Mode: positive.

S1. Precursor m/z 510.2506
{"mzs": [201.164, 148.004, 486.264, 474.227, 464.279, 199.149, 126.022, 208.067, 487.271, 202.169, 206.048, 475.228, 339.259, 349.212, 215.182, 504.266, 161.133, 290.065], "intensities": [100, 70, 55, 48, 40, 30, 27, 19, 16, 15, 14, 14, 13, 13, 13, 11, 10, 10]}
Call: Small ions: 161.133 C12H17+. RT 274 s.

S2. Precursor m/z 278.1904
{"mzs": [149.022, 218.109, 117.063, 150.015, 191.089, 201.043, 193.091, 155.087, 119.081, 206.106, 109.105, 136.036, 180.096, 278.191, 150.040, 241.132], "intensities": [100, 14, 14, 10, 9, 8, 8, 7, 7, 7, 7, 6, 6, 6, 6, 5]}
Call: Composition C20H24N+; not identified further. A better scan would help confirm this. Some main peaks are unassigned, so the spectrum may be mixed. RT 378 s.

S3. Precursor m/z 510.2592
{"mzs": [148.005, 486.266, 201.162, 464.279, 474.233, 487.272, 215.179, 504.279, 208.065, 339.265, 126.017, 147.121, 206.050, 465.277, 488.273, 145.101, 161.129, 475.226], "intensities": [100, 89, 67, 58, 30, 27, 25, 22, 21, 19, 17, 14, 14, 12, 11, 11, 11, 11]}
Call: Tentative composition C26H42KNNaO5+. Another ion of the same compound would help confirm this. RT 276 s.

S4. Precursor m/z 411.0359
{"mzs": [331.079, 315.050, 332.082, 316.050, 270.053, 302.045, 299.048, 301.040, 333.095, 317.055, 287.059, 271.056, 258.046, 301.000], "intensities": [100, 30, 14, 10, 8, 6, 5, 4, 3, 3, 3, 3, 2, 2], "label": ["C17H15O7+ (loss of SO3)", "", "", "", "", "", "", "", "", "", "", "", "", ""]}
Call: Tentatively Rhamnazin 3-O-sulfate, COc1cc(O)c2c(=O)c(OS(=O)(=O)O)c(-c3ccc(O)c(OC)c3)oc2c1 or a related isomer (C17H14O10S, [M+H]+). Likely class: Flavonoids. RT 224 s.

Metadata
Source given for the study: animalia
Instrument: maXis
Preparation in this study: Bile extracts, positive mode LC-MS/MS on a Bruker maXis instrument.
Material: bile
Method: positive mode LC-MS/MS, maXis
Dataset: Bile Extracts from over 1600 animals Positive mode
Tags: Bile Acids, Animals, Bile Salts
MassIVE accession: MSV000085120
